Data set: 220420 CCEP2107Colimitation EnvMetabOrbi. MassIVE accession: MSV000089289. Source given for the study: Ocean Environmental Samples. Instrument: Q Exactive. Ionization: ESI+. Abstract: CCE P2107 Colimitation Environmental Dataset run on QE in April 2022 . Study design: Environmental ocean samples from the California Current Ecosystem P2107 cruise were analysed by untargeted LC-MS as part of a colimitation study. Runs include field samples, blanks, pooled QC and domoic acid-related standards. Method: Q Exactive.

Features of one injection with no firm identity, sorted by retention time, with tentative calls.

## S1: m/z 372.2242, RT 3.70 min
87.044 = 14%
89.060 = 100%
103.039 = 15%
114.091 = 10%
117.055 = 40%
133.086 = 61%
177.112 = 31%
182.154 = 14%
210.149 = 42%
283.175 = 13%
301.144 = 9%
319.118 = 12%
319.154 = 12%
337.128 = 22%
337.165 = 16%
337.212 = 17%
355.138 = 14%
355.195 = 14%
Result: Low-mass fragments fit 117.055 C5H9O3+, 114.091 C6H12NO+, 103.039 C4H7O3+, 89.060 C4H9O2+, 87.044 C4H7O2+. Possible markers: 89.060 (polyethylene glycol unit). No formula scored well. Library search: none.

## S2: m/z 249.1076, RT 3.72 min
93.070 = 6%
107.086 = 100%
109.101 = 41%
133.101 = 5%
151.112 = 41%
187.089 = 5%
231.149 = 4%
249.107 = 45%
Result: Low-mass fragments fit 109.101 C8H13+, 107.086 C8H11+, 93.070 C7H9+. No formula scored well. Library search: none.

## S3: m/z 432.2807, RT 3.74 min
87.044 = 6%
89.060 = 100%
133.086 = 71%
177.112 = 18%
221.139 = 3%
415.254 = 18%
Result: Losses from the precursor: NH3 to 415.254. Peaks explained: 415.254 C18H39O10+, 177.112 C8H17O4+, 89.060 C4H9O2+. [M+NH4]+ of C18H38O10, probably Nonaethylene glycol, OCCOCCOCCOCCOCCOCCOCCOCCOCCO. Class: Organooxygen compounds. Estimated probability 0.88.
Possible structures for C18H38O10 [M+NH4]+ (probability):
- Nonaethylene glycol, OCCOCCOCCOCCOCCOCCOCCOCCOCCO: 0.88
- not listed: 0.12

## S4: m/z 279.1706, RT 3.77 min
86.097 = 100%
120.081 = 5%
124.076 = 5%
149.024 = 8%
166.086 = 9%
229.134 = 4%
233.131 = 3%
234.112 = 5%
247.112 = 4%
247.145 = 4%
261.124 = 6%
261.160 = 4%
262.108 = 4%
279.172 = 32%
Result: Fragment formulas: 166.086 C9H12NO2+, 149.024 C8H5O3+, 86.097 C5H12N+. [M+H]+ of C15H22N2O3; a weak lead is H-Leu-Phe-OH, CC(C)CC(N)C(=O)NC(Cc1ccccc1)C(=O)O or something close to it. Class: Carboxylic acids and derivatives. Estimated probability 0.56.
Possible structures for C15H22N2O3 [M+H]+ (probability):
- H-Leu-Phe-OH, CC(C)CC(N)C(=O)NC(Cc1ccccc1)C(=O)O: 0.26
- H-Ile-Phe, CCC(C)C(N)C(=O)NC(Cc1ccccc1)C(=O)O: 0.07
- not listed: 0.67

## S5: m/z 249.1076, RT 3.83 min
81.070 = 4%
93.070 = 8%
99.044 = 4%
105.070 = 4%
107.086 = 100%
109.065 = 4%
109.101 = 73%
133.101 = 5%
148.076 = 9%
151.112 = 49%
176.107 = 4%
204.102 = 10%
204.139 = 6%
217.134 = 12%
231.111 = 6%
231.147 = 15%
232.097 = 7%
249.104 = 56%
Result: Low-mass fragments fit 109.101 C8H13+, 107.086 C8H11+, 93.070 C7H9+. No formula scored well. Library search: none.

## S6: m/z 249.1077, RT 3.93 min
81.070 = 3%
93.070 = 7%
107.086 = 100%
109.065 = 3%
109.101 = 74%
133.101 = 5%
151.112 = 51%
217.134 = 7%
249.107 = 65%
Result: Low-mass fragments fit 109.101 C8H13+, 107.086 C8H11+, 93.070 C7H9+. No formula scored well. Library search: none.

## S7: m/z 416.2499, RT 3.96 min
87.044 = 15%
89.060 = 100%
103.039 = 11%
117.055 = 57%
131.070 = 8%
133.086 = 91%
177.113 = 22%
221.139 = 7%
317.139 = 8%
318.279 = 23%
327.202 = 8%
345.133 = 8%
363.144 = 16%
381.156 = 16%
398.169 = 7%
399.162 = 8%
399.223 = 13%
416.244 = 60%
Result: Losses from the precursor: NH3 to 399.223. Low-mass fragments fit 131.070 C6H11O3+, 117.055 C5H9O3+, 103.039 C4H7O3+, 89.060 C4H9O2+, 87.044 C4H7O2+. Possible markers: 89.060 (polyethylene glycol unit). Candidate ion formulas, none certain: C17H38NO10+ 0.22. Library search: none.

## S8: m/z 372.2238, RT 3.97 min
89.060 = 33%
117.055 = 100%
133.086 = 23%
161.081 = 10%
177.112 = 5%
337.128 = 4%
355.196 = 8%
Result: [M+NH4]+ of C15H30O9, probably COC(=O)COCCOCCOCCOCCOCCOCCO. Estimated probability 0.73.
Possible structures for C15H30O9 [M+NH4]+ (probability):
- COC(=O)COCCOCCOCCOCCOCCOCCO: 0.73
- O=C(O)CCOCCOCCOCCOCCOCCOCCO: 0.05
- not listed: 0.22

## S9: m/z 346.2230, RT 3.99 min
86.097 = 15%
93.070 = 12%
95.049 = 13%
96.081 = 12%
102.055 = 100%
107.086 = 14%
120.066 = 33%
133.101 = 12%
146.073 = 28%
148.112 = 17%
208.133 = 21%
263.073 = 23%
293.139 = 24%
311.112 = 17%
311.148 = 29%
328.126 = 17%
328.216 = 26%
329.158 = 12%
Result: C17H32NO6+; most likely C17H31NO6 as [M+H]+. No structure assigned. Estimated probability 0.81.

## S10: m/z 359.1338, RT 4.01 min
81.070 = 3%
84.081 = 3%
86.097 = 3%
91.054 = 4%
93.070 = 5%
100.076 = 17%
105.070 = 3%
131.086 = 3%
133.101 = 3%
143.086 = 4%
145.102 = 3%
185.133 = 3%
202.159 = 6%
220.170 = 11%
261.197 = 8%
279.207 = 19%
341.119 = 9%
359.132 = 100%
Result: Low-mass fragments fit 143.086 C11H11+, 105.070 C8H9+, 100.076 C5H10NO+, 93.070 C7H9+, 91.054 C7H7+, 86.097 C5H12N+, 84.081 C5H10N+, 81.070 C6H9+. Possible markers: 91.054 (benzyl or tropylium), 86.097 (leucine or isoleucine immonium), 84.081 (lysine or pipecolate immonium). No formula scored well. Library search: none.

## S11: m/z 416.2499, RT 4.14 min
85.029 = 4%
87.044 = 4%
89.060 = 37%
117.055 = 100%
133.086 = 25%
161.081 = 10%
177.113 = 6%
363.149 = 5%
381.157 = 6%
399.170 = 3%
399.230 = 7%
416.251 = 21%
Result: [M+NH4]+ of C17H34O10; a weak lead is COC(=O)COCCOCCOCCOCCOCCOCCOCCO or something close to it. Estimated probability 0.52.
Possible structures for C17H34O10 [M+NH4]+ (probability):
- COC(=O)COCCOCCOCCOCCOCCOCCOCCO: 0.38
- not listed: 0.62

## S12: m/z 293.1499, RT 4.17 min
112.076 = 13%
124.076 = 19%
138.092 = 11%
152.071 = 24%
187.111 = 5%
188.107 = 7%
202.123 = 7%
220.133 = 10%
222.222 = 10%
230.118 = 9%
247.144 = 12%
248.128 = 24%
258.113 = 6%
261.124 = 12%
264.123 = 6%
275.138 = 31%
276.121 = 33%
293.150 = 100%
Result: Losses from the precursor: H2O to 275.138, CH4O to 261.124, CH3NO to 248.128, CH2O2 to 247.144. Fragments: 275.138 C15H19N2O3+, 248.128 C14H18NO3+. C15H21N2O4+; most likely C15H20N2O4 as [M+H]+. No structure assigned. Estimated probability 0.72.
Possible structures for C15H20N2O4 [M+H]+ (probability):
- Bripiodionen, CC(C)C1OC(=C2C(=O)C(CC(N)=O)N=C2O)C=CC1C: 0.17
- Epiderstatin, CC1CC(C)C(O)=NC1=CC(=O)CC1CC(=O)N=C(O)C1: 0.09
- not listed: 0.74

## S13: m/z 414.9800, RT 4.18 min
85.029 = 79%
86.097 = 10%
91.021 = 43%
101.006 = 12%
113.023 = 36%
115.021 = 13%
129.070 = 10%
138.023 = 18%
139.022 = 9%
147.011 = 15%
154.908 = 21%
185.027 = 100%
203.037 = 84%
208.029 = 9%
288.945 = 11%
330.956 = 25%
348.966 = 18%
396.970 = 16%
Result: Losses from the precursor: H2O to 396.970. Low-mass fragments fit 129.070 C10H9+, 113.023 C5H5O3+, 86.097 C5H12N+, 85.029 C4H5O2+. No formula scored well. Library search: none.

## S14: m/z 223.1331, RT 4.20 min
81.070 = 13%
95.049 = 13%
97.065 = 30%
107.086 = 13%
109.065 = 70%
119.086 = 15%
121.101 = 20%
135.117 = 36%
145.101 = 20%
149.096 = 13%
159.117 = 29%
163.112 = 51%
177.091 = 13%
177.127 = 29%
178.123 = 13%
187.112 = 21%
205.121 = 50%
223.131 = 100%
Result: Losses from the precursor: 2 H2O to 187.112, CH2O2 to 177.127, C2H4O2 to 163.112, CH2O2 + H2O to 159.117. Low-mass fragments fit 163.112 C11H15O+, 159.117 C12H15+, 135.117 C10H15+, 119.086 C9H11+, 109.065 C7H9O+, 97.065 C6H9O+, 95.049 C6H7O+, 81.070 C6H9+. No formula scored well. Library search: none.

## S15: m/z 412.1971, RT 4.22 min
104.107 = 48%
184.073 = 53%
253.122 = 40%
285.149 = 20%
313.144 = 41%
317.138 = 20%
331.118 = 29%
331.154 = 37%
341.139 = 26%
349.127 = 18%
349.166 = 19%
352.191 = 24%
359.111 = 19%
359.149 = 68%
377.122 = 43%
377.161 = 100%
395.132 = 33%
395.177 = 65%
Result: Losses from the precursor: H2O + NH3 to 377.161. Low-mass fragments fit 104.107 C5H14NO+. Possible markers: 104.107 (choline). No formula scored well. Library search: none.

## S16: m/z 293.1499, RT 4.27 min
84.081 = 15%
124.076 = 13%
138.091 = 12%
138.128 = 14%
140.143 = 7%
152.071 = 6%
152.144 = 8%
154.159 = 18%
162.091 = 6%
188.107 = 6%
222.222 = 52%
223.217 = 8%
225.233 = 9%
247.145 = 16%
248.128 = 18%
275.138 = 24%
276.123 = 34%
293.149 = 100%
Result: Losses from the precursor: NH3 to 276.123, H2O to 275.138, CH3NO to 248.128, CH2O2 to 247.145. Composition C15H21N2O4+; not identified further. This scan alone may not settle the call. Estimated probability 0.98.
Possible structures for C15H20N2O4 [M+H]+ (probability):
- Bripiodionen, CC(C)C1OC(=C2C(=O)C(CC(N)=O)N=C2O)C=CC1C: 0.07
- Epiderstatin, CC1CC(C)C(O)=NC1=CC(=O)CC1CC(=O)N=C(O)C1: 0.03
- not listed: 0.90

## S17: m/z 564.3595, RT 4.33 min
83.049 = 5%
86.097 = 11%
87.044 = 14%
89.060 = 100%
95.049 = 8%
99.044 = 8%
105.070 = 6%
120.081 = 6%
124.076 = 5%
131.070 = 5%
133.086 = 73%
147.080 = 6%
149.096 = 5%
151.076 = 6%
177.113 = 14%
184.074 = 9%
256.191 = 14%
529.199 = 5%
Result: [M+NH4]+ of C24H50O13, probably dodecaethylene glycol, OCCOCCOCCOCCOCCOCCOCCOCCOCCOCCOCCOCCO. Class: Organooxygen compounds. Estimated probability 0.83.
Possible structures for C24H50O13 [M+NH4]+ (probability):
- dodecaethylene glycol, OCCOCCOCCOCCOCCOCCOCCOCCOCCOCCOCCOCCO: 0.83
- not listed: 0.17

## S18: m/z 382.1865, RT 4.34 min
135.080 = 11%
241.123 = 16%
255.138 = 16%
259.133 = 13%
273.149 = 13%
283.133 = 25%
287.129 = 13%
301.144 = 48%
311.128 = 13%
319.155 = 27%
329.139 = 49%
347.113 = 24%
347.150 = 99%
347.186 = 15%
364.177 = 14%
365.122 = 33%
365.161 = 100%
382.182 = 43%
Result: Losses from the precursor: NH3 to 365.161, H2O to 364.177, H2O + NH3 to 347.150. C19H28NO7+; most likely C19H24O7 as [M+NH4]+. No structure assigned. Estimated probability 0.96.

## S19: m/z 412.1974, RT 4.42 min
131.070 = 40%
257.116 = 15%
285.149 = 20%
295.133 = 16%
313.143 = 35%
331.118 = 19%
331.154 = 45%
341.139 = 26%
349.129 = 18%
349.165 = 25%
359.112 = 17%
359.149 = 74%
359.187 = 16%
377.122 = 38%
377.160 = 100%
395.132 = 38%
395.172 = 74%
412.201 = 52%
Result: Losses from the precursor: NH3 to 395.172, H2O + NH3 to 377.160. Low-mass fragments fit 131.070 C6H11O3+. Candidate ion formulas, none certain: C20H30NO8+ 0.67. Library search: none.

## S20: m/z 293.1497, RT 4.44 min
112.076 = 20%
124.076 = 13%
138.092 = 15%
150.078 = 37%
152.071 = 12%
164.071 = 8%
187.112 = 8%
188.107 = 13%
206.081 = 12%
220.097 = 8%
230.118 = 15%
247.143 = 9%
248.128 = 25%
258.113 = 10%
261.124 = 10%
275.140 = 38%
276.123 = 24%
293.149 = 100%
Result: Losses from the precursor: NH3 to 276.123, H2O to 275.140, H2O + NH3 to 258.113, CH3NO to 248.128. C15H21N2O4+; most likely C15H20N2O4 as [M+H]+. No structure assigned. Estimated probability 0.70.
Possible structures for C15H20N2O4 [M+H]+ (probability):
- Bripiodionen, CC(C)C1OC(=C2C(=O)C(CC(N)=O)N=C2O)C=CC1C: 0.17
- Epiderstatin, CC1CC(C)C(O)=NC1=CC(=O)CC1CC(=O)N=C(O)C1: 0.09
- not listed: 0.74

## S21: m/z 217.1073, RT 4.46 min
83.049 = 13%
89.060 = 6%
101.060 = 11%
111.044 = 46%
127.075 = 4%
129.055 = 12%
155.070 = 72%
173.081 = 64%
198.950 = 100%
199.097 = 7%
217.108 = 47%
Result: Fragment formulas: 173.081 C8H13O4+, 155.070 C8H11O3+, 129.055 C6H9O3+, 111.044 C6H7O2+, 101.060 C5H9O2+, 83.049 C5H7O+. Ion formula probably C10H17O5+. Estimated probability 0.59.

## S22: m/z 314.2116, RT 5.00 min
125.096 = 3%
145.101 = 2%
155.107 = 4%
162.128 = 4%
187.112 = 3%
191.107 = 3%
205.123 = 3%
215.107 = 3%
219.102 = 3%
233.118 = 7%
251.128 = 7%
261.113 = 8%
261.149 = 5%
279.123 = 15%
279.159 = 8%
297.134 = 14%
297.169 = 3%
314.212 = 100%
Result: Low-mass fragments fit 162.128 C11H16N+, 155.107 C9H15O2+, 125.096 C8H13O+. No formula scored well. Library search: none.

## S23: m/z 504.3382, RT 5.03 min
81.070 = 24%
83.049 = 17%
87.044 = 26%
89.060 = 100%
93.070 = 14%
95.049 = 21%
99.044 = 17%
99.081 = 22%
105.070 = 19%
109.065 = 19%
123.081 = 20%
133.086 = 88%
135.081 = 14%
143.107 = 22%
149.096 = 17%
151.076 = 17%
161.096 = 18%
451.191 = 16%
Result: C22H50NO11+; most likely C22H46O11 as [M+NH4]+. No structure assigned. This scan alone may not settle the call. Estimated probability 0.93.

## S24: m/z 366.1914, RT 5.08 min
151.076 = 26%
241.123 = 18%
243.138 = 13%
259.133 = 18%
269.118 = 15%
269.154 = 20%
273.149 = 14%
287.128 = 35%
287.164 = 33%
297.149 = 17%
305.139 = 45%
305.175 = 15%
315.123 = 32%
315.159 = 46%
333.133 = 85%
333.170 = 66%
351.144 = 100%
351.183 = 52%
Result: Composition C19H28NO6+; not identified further. This scan alone may not settle the call.

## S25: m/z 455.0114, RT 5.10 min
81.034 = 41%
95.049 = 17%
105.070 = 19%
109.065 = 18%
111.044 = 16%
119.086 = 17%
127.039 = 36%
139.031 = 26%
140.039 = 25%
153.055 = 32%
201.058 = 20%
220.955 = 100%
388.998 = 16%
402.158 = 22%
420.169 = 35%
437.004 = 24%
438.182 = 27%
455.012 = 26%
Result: Low-mass fragments fit 153.055 C8H9O3+, 127.039 C6H7O3+, 119.086 C9H11+, 111.044 C6H7O2+, 109.065 C7H9O+, 105.070 C8H9+, 95.049 C6H7O+, 81.034 C5H5O+. No formula scored well. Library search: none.
